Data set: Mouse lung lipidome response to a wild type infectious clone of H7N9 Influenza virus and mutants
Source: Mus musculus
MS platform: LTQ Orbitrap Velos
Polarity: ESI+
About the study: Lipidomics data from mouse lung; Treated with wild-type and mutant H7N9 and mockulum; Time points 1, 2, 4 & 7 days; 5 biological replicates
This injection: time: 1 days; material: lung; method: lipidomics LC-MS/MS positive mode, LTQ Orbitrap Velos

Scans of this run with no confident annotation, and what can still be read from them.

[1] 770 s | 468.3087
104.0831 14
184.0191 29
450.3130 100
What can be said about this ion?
The ion is C22H47NO7P+. This scan alone may not settle the call. Some main peaks are unassigned, so the spectrum may be mixed.

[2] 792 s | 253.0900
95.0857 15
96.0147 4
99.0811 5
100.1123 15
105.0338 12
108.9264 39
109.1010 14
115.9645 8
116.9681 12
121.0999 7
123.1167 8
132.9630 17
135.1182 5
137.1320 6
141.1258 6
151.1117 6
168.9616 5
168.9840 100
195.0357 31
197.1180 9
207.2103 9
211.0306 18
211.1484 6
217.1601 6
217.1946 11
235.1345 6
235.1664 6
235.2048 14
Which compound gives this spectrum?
Fragments with one fitting formula: 123.1167 C9H15+, 109.1010 C8H13+, 95.0857 C7H11+. No formula scored well. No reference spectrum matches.

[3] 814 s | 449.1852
97.0051 8 CH6O3P+
98.9844 4 H4O4P+
117.0101 100
136.9998 9 C3H6O4P+
147.0206 49 C5H8O3P+
149.0364 12 C5H10O3P+
155.0104 15
159.0208 6 C6H8O3P+
165.0311 31 C5H10O4P+
179.0468 12 C6H12O4P+
193.0262 5
197.0568 5
210.9919 5 C5H9O5P2+
213.0075 15 C5H11O5P2+
215.0830 6 C10H16O3P+
243.0182 75 C6H13O6P2+
313.2737 8
323.1779 4 C18H28O3P+
331.0865 3
353.1868 6 C19H30O4P+
361.0965 9 C15H23O6P2+
371.1980 4
417.1596 14 C19H31O6P2+
449.1843 4 C20H35O7P2+ precursor
Identity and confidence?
Ion formula probably C20H35O7P2+.

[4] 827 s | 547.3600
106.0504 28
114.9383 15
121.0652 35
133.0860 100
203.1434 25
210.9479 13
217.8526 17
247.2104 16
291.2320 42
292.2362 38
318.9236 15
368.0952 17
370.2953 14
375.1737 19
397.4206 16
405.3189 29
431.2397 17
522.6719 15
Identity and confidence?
Fragments with one fitting formula: 121.0652 C8H9O+, 106.0504 C3H8NO3+. Tentative formulas, best first: C28H55N2O4S2+, score 0.21. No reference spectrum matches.

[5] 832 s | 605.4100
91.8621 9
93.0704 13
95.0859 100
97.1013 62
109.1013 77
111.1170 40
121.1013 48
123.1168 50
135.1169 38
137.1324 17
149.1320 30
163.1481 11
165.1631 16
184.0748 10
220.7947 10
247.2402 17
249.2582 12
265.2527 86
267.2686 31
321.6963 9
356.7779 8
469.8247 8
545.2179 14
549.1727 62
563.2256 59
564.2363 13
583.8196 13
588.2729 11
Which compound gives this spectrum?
Fragments with one fitting formula: 165.1631 C12H21+, 163.1481 C12H19+, 149.1320 C11H17+, 137.1324 C10H17+, 135.1169 C10H15+, 123.1168 C9H15+, 121.1013 C9H13+, 111.1170 C8H15+, 109.1013 C8H13+, 97.1013 C7H13+, 95.0859 C7H11+, 93.0704 C7H9+. No formula scored well. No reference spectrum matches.

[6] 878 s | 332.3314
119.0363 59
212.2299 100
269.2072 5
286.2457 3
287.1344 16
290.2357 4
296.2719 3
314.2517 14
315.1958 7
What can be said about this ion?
The ion is C23H42N+. This scan alone may not settle the call. Some main peaks are unassigned, so the spectrum may be mixed.

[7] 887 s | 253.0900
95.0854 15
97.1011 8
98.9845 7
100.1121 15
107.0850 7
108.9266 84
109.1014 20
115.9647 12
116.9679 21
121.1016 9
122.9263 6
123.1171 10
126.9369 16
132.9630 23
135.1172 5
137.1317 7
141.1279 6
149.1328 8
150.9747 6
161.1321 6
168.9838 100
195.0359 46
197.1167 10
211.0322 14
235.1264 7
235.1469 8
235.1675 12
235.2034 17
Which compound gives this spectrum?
Fragments with one fitting formula: 161.1321 C12H17+, 149.1328 C11H17+, 135.1172 C10H15+, 123.1171 C9H15+, 121.1016 C9H13+, 109.1014 C8H13+, 107.0850 C8H11+, 97.1011 C7H13+, 95.0854 C7H11+. No formula scored well. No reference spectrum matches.

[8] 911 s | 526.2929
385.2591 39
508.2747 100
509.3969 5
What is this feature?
The ion is C27H45NO7P+. This scan alone may not settle the call.

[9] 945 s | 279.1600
95.0860 11 C7H11+
109.1015 10 C8H13+
121.1010 8 C9H13+
123.0808 6 C8H11O+
123.1166 12 C9H15+
135.1174 10 C10H15+
137.1327 8 C10H17+
148.1663 6
149.0234 100 C8H5O3+
149.1323 11 C11H17+
177.1261 7
225.8735 6
261.2211 16
Identity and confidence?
Ion C16H23O4+, likely [M+H]+ of C16H22O4; structure open. Likely class: Benzene and substituted derivatives.
Structure candidates for C16H22O4 [M+H]+, most likely first: 30% Dibutyl phthalate, CCCCOC(=O)c1ccccc1C(=O)OCCCC | 10% Diisobutyl phthalate, CC(C)COC(=O)c1ccccc1C(=O)OCC(C)C | 4% MEHP, CCCCC(CC)COC(=O)c1ccccc1C(=O)O | 56% other

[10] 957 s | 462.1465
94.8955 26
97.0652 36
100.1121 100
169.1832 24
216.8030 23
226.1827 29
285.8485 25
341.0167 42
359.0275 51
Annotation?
Likely siloxane background ion. This scan alone may not settle the call.

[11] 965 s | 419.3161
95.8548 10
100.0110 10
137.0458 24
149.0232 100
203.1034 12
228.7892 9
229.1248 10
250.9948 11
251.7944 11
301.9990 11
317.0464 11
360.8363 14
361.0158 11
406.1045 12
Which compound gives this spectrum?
Ion formula probably C26H43O4+.

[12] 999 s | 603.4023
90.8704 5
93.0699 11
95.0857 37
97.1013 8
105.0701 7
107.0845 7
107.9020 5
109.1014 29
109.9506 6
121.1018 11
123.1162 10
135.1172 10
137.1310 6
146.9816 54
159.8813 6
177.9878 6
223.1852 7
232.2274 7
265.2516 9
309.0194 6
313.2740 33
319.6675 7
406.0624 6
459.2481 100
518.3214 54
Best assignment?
Fragments with one fitting formula: 135.1172 C10H15+, 123.1162 C9H15+, 121.1018 C9H13+, 109.1014 C8H13+, 105.0701 C8H9+, 97.1013 C7H13+, 95.0857 C7H11+, 93.0699 C7H9+. No formula scored well. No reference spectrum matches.

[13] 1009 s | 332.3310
91.0544 15 C7H7+
119.0856 58 C9H11+
212.2372 11 C14H30N+
240.2687 23 C16H34N+
248.2006 2
290.2480 4
332.3312 100 C23H42N+ precursor
Identity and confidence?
Ion formula probably C23H42N+.
Structure candidates for C23H42N [M]+, most likely first: 27% dodecyl-[(4-ethylphenyl)methyl]-dimethylazanium, CCCCCCCCCCCC[N+](C)(C)Cc1ccc(CC)cc1 | 8% Benzyl-dimethyl-tetradecylammonium, CCCCCCCCCCCCCC[N+](C)(C)Cc1ccccc1 | 6% dodecyl-dimethyl-(1-phenylpropan-2-yl)azanium, CCCCCCCCCCCC[N+](C)(C)C(C)Cc1ccccc1 | 59% other

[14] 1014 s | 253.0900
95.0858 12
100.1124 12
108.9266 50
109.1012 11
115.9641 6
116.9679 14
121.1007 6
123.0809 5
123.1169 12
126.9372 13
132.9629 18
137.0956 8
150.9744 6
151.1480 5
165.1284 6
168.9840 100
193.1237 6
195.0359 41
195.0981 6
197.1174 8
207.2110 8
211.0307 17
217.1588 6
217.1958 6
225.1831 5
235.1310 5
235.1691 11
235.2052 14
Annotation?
Fragments with one fitting formula: 165.1284 C11H17O+, 123.1169 C9H15+, 121.1007 C9H13+, 109.1012 C8H13+, 95.0858 C7H11+. No formula scored well. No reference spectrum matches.

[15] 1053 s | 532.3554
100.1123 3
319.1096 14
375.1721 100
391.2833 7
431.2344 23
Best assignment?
Tentative formulas, best first: C31H51NO4P+, score 0.22. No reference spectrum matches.

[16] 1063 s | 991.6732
478.3548 15 C28H48NO5+
496.3760 100 C25H55NO6P+
497.0225 4
510.4034 7
599.4722 36
What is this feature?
The ion is C48H101N2O14P2+. This scan alone may not settle the call.

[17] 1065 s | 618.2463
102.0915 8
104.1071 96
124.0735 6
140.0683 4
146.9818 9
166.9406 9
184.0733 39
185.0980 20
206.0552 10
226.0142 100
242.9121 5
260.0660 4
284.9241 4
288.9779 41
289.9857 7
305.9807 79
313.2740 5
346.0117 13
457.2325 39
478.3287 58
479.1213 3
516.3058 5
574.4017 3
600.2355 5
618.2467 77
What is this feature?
Fragments with one fitting formula: 104.1071 C5H14NO+, 102.0915 C5H12NO+. Commonly read as 104.1071 (choline), though other structures fit. No formula scored well. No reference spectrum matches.

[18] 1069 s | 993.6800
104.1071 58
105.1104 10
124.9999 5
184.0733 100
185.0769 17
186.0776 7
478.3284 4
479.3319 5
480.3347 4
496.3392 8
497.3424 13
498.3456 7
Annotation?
Ion formula probably C48H101N2O14P2+. What was isolated is the M+2 isotope of that ion.

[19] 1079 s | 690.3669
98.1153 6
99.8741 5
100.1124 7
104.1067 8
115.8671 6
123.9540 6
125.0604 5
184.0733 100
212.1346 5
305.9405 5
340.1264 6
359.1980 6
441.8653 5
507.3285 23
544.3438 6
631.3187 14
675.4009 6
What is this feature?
Fragments with one fitting formula: 125.0604 C7H9O2+, 104.1067 C5H14NO+, 100.1124 C6H14N+. No formula scored well. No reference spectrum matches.
